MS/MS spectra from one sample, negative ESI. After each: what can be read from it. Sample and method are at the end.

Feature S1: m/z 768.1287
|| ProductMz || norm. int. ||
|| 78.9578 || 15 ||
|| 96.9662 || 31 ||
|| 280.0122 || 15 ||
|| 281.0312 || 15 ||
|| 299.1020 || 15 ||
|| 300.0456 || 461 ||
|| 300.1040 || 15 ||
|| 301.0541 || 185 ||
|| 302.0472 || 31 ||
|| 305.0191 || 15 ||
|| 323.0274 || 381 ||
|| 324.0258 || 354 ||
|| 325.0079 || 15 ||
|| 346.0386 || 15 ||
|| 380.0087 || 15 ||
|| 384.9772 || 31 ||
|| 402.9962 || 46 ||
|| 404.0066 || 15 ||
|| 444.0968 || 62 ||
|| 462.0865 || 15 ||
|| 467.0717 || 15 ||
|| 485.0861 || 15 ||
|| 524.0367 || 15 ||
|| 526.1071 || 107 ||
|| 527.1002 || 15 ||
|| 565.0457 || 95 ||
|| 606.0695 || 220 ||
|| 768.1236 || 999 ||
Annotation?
C23H36N3O22P2-; most likely C23H37N3O22P2 as [M-H]-. No structure assigned. Estimated probability 0.85. tR 7.6 min.
Chance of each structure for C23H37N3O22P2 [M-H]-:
- CC(=O)NC1C(OP(=O)(O)OP(=O)(O)OCC2OC(n3ccc(=O)[nH]c3=O)C(O)C2O)OC(CO)C(O)C1OC1OC(CO)C(O)C(O)C1O, p=0.34
- CC(=O)NC1C(OP(=O)(O)OP(=O)(O)OCC2OC(n3ccc(=O)[nH]c3=O)C(O)C2O)OC(CO)C(OC2OC(CO)C(O)C(O)C2O)C1O, p=0.19
- other, p=0.47

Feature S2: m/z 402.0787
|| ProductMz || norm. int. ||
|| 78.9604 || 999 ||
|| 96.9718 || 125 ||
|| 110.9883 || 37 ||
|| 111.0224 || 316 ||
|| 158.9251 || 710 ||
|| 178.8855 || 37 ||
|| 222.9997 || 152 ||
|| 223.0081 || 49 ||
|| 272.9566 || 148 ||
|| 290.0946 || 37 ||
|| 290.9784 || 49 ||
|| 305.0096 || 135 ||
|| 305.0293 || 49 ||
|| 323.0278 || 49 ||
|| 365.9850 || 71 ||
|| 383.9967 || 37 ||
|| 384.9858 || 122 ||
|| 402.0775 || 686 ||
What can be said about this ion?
Likely inorganic or metal-containing ion. Estimated probability 0.80. tR 7.6 min.

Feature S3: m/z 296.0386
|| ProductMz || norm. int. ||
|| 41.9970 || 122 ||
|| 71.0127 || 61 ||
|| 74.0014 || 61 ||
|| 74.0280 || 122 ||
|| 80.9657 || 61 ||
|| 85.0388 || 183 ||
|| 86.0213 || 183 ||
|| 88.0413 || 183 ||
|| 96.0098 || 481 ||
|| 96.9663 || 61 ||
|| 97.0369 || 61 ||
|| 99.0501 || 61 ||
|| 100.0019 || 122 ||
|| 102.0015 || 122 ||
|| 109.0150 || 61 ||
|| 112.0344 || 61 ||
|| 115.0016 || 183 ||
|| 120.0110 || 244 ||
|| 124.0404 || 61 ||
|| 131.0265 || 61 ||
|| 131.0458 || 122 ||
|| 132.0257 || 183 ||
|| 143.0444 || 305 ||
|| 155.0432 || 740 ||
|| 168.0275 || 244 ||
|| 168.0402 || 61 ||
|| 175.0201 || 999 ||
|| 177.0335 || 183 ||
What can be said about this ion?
Composition C8H14N3O5S2-; not identified further. This scan alone may not settle the call. tR 7.6 min.

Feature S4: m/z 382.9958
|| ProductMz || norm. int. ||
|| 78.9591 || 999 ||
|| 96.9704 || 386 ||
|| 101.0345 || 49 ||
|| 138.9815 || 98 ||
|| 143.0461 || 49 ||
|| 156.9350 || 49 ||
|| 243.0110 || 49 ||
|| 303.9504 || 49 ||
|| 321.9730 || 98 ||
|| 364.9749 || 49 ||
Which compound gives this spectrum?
Likely inorganic or metal-containing ion. Estimated probability 0.65. tR 7.6 min.

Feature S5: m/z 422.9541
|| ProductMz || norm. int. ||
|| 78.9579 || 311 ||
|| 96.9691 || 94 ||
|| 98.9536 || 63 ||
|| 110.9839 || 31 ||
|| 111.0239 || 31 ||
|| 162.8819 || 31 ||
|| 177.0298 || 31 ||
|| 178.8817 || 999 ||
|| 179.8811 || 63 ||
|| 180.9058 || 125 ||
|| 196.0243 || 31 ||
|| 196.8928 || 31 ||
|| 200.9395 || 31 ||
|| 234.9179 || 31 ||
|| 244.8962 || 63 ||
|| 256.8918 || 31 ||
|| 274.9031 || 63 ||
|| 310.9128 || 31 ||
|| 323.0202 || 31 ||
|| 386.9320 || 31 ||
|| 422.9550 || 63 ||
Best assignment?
Likely inorganic or metal-containing ion. Estimated probability 0.65. tR 7.6 min.

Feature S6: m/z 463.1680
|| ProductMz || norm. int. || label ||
|| 78.9641 || 231 ||  ||
|| 96.9677 || 185 ||  ||
|| 102.0568 || 139 || C4H8NO2- ||
|| 113.0346 || 139 || C4H5N2O2- ||
|| 128.0376 || 731 ||  ||
|| 145.0750 || 92 ||  ||
|| 146.0447 || 571 ||  ||
|| 178.8799 || 185 ||  ||
|| 196.0695 || 92 ||  ||
|| 210.9935 || 92 ||  ||
|| 214.0785 || 92 ||  ||
|| 241.0065 || 139 ||  ||
|| 242.0110 || 92 ||  ||
|| 243.0614 || 231 || C9H11N2O6- ||
|| 259.0154 || 92 ||  ||
|| 280.0219 || 92 ||  ||
|| 301.0471 || 92 || C14H9N2O6- ||
|| 316.0951 || 92 || C15H14N3O5- ||
|| 316.1151 || 92 || C12H18N3O7- ||
|| 323.0252 || 999 || C8H9N3O11-• ||
|| 323.0454 || 138 || C8H11N4O10- ||
|| 324.0311 || 139 ||  ||
|| 334.1248 || 92 || C12H20N3O8- ||
|| 334.1402 || 139 || C16H20N3O5- ||
|| 343.1254 || 231 ||  ||
|| 344.1256 || 92 ||  ||
|| 445.1550 || 92 || C17H25N4O10- (H2O lost) ||
|| 463.1629 || 474 || C17H27N4O11- (precursor) ||
What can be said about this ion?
C17H27N4O11-; most likely C17H28N4O11 as [M-H]-. No structure assigned. This scan alone may not settle the call. Estimated probability 0.88. tR 7.6 min.

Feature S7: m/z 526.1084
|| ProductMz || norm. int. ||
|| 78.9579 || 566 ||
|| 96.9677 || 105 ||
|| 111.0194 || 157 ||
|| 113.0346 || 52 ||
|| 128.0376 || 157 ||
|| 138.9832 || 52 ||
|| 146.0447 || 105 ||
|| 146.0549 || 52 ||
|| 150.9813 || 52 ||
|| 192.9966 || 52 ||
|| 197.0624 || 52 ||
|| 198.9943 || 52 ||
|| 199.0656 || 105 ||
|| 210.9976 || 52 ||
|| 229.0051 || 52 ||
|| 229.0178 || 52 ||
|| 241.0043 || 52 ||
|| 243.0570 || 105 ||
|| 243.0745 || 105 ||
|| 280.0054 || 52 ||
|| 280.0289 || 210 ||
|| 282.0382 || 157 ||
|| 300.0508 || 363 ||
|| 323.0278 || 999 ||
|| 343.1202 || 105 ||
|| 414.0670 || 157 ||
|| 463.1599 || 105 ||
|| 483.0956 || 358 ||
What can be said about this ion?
Precursor loses C8H13NO5 to 323.0278. By mass alone: 113.0346 C4H5N2O2-, 111.0194 C4H3N2O2-. tR 7.6 min.

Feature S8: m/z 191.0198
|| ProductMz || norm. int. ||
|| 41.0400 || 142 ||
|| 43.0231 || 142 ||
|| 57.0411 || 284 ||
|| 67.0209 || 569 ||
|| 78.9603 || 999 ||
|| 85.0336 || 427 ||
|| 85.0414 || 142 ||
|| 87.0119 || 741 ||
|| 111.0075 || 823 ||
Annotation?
[M-H]- of C6H8O7, probably Citric acid, O=C(O)CC(O)(CC(=O)O)C(=O)O. Some main peaks are unassigned, so the spectrum may be mixed. tR 7.7 min.

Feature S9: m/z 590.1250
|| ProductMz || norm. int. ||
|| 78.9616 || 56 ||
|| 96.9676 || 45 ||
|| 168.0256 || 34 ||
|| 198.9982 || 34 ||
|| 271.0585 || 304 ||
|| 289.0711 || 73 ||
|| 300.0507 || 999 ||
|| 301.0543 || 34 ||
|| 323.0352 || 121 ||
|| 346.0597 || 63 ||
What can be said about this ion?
Best ion formula, uncertain: C19H25N7O13P-. This ion alone may not settle the call. Estimated probability 0.64. tR 7.7 min.

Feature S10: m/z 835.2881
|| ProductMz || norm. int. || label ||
|| 290.0873 || 19 || C11H16NO8- ||
|| 300.0482 || 28 ||  ||
|| 323.0302 || 423 ||  ||
|| 324.0260 || 19 ||  ||
|| 346.0650 || 54 ||  ||
|| 402.9936 || 19 ||  ||
|| 832.6456 || 28 ||  ||
|| 835.2791 || 999 || C31H51N2O24- (precursor) ||
Best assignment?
C31H51N2O24-; most likely C31H52N2O24 as [M-H]-. No structure assigned. This scan alone may not settle the call. Estimated probability 0.73. tR 7.7 min.
Chance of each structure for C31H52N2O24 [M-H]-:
- beta-GalpNAc-(1->4)-[alpha-Neup5Ac-(2->3)]-Galp-(1->4)-Glcp, CC(=O)NC1C(OC2C(CO)OC(OC3C(CO)OC(O)C(O)C3O)C(O)C2OC2(C(=O)O)CC(O)C(NC(C)=O)C(C(O)C(O)CO)O2)OC(CO)C(O)C1O, p=0.04
- alpha-Neup5Ac-(2->3)-Galp-(1->4)-GlcpNAc-(1->2)-Manp, CC(=O)NC1C(OC2C(O)OC(CO)C(O)C2O)OC(CO)C(OC2OC(CO)C(O)C(OC3(C(=O)O)CC(O)C(NC(C)=O)C(C(O)C(O)CO)O3)C2O)C1O, p=0.03
- CC(=O)NC1C(O)CC(OC2C(OC3C(O)C(CO)OC(OC4C(O)C(O)OC(CO)C4O)C3NC(C)=O)OC(CO)C(O)C2O)(C(=O)O)OC1C(O)C(O)CO, p=0.03
- CC(=O)NC1C(OC2CC(OC3C(OC4C(CO)OC(O)C(O)C4O)OC(CO)C(O)C3O)(C(=O)O)OC(C(O)C(O)CO)C2NC(C)=O)OC(CO)C(O)C1O, p=0.03
- other, p=0.87

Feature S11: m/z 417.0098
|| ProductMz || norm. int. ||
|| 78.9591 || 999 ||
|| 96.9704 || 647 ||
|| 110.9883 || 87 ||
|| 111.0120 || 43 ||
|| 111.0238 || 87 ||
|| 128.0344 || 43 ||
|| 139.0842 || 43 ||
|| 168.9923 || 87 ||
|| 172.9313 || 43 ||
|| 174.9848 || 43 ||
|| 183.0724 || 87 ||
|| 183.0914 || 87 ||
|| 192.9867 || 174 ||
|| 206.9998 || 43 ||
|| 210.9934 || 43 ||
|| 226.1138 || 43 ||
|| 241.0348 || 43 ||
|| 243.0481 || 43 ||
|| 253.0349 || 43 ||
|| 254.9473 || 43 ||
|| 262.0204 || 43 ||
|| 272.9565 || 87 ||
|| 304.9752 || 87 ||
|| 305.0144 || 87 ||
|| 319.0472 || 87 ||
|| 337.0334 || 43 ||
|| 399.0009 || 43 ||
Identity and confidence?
Likely inorganic or metal-containing ion. Estimated probability 0.80. tR 7.7 min.

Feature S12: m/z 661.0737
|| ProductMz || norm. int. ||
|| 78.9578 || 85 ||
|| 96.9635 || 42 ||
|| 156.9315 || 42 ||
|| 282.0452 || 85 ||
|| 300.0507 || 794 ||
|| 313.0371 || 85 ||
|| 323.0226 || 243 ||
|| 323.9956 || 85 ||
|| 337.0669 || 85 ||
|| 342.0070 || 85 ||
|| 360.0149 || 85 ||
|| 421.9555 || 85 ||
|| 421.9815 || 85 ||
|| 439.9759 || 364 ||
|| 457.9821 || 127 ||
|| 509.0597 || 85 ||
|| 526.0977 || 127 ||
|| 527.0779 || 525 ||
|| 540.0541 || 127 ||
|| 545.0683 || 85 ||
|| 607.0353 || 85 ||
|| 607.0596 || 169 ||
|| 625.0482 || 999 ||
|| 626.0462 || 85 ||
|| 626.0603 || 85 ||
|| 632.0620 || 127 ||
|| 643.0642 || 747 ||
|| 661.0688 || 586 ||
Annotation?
Precursor loses H2O to 643.0642, 2 H2O to 625.0482. tR 7.7 min.

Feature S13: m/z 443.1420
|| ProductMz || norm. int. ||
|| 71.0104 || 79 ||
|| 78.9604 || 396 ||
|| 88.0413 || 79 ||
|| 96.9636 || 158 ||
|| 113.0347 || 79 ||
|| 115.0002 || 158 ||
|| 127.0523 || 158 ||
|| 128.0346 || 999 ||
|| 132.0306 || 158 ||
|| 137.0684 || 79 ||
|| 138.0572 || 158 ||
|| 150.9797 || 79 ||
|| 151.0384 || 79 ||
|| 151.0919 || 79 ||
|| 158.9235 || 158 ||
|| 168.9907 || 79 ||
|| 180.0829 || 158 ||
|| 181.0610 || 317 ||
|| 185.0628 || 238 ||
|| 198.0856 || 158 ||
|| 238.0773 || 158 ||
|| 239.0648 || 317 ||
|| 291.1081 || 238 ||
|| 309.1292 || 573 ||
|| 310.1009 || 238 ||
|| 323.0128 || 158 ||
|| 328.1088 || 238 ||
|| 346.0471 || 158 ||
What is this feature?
By mass alone: 138.0572 C7H8NO2-, 113.0347 C4H5N2O2-, 88.0413 C3H6NO2-. tR 7.7 min.

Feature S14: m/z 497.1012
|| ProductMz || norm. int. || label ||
|| 78.9617 || 195 ||  ||
|| 87.9833 || 65 ||  ||
|| 96.9677 || 130 ||  ||
|| 105.9965 || 130 || C2H4NO2S- ||
|| 128.0361 || 324 || C5H6NO3- ||
|| 143.0496 || 195 || C10H7O- ||
|| 175.0184 || 195 ||  ||
|| 200.0523 || 195 ||  ||
|| 254.0756 || 195 || C14H12N3S- ||
|| 257.0767 || 130 ||  ||
|| 269.0706 || 195 ||  ||
|| 272.0753 || 130 ||  ||
|| 275.0711 || 130 ||  ||
|| 304.0609 || 195 || C10H14N3O6S- ||
|| 308.0875 || 130 ||  ||
|| 323.0280 || 195 ||  ||
|| 324.0213 || 130 || C10H14NO7S2- ||
|| 325.0262 || 195 ||  ||
|| 325.0515 || 130 ||  ||
|| 326.0961 || 528 ||  ||
|| 344.1103 || 419 ||  ||
|| 358.0530 || 130 ||  ||
|| 358.0717 || 130 ||  ||
|| 376.0834 || 999 ||  ||
|| 378.0998 || 715 ||  ||
|| 384.9889 || 130 || C9H11N3O10S2-• ||
|| 410.0683 || 195 ||  ||
|| 497.0968 || 260 || C16H25N4O10S2- (precursor) ||
Best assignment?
Best ion formula, uncertain: C16H25N4O10S2-. Estimated probability 0.55. tR 7.7 min.

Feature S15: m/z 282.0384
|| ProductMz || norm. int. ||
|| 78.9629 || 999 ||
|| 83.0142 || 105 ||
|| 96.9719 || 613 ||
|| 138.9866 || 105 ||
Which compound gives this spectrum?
Composition C8H13NO8P-; not identified further. Possibly formed in the source. Some main peaks are unassigned, so the spectrum may be mixed. tR 7.7 min.

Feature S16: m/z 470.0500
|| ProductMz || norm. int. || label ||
|| 78.9604 || 551 ||  ||
|| 96.9691 || 262 || H2O4P- ||
|| 111.0180 || 96 ||  ||
|| 134.0484 || 43 ||  ||
|| 168.9925 || 227 ||  ||
|| 199.0004 || 128 ||  ||
|| 225.0125 || 169 ||  ||
|| 226.0211 || 57 ||  ||
|| 272.9498 || 43 ||  ||
|| 282.0314 || 43 ||  ||
|| 300.0461 || 999 ||  ||
|| 323.0204 || 71 ||  ||
|| 324.0263 || 43 ||  ||
What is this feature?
Best ion formula, uncertain: C12H18N5O11P2-. This ion alone may not settle the call. Estimated probability 0.67. tR 7.7 min.

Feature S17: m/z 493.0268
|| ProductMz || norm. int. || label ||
|| 78.9566 || 246 ||  ||
|| 96.9691 || 177 || H2O4P- ||
|| 132.0273 || 31 ||  ||
|| 150.9814 || 31 ||  ||
|| 168.9925 || 169 || C2H7N2O3P2- ||
|| 210.9997 || 47 ||  ||
|| 280.0220 || 78 || C8H11NO8P- ||
|| 322.0236 || 31 ||  ||
|| 323.0330 || 999 ||  ||
|| 324.0212 || 47 || C9H10NO12- ||
|| 402.9798 || 31 ||  ||
Which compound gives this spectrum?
Best ion formula, uncertain: C12H19N2O15P2-. Estimated probability 0.57. tR 7.7 min.

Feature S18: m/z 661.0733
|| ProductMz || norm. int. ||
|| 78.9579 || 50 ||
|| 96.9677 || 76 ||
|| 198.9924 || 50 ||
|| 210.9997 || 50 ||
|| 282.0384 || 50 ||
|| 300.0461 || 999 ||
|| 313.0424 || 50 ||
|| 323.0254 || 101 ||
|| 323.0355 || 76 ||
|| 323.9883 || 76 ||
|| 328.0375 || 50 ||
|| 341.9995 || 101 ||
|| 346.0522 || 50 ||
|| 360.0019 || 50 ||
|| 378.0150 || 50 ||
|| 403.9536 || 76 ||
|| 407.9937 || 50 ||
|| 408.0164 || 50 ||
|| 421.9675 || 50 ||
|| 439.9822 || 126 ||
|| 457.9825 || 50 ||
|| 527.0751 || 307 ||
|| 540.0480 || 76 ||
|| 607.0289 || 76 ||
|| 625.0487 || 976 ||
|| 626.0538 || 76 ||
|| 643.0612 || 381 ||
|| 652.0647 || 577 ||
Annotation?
Precursor loses H2O to 643.0612, 2 H2O to 625.0487. tR 7.7 min.

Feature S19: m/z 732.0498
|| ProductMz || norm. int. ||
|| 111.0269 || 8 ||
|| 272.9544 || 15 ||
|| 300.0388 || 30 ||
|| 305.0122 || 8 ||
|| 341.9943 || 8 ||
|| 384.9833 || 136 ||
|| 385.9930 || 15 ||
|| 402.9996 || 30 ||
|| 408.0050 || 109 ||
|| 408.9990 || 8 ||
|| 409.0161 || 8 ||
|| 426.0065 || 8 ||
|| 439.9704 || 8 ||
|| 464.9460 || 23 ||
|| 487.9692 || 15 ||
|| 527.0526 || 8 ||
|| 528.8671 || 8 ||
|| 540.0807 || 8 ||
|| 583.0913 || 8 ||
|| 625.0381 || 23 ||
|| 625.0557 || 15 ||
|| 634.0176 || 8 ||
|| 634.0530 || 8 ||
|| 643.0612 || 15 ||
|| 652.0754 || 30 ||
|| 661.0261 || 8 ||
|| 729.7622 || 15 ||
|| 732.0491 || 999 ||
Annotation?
Best ion formula, uncertain: C19H25N7O18P3-. This scan alone may not settle the call. Estimated probability 0.73. tR 7.7 min.
Chance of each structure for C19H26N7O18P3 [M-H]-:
- Nc1nc2c(ncn2C2CC(O)C(COP(=O)(O)OP(=O)(O)OP(=O)(O)OCC3OC(n4ccc(=O)[nH]c4=O)C(O)C3O)O2)c(=O)[nH]1, p=0.13
- Nc1ncnc2c1ncn2C1OC(COP(=O)(O)OP(=O)(O)OP(=O)(O)OCC2OC(n3ccc(=O)[nH]c3=O)C(O)C2O)C(O)C1O, p=0.09
- Nc1ncnc2c1ncn2C1OC(CO)C(OP(=O)(O)OP(=O)(O)OP(=O)(O)OCC2OC(n3ccc(=O)[nH]c3=O)C(O)C2O)C1O, p=0.08
- Nc1nc2c(ncn2C2OC(COP(=O)(O)OP(=O)(O)OP(=O)(O)OCC3OC(n4ccc(=O)[nH]c4=O)C(O)C3O)CC2O)c(=O)[nH]1, p=0.07
- other, p=0.63

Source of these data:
Organism: Homo sapiens
MS platform: ABI Sciex 6600 TripleTOF
Genotype: wild type
Strain: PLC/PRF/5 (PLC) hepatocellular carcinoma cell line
Material: Cultured cells
Sample: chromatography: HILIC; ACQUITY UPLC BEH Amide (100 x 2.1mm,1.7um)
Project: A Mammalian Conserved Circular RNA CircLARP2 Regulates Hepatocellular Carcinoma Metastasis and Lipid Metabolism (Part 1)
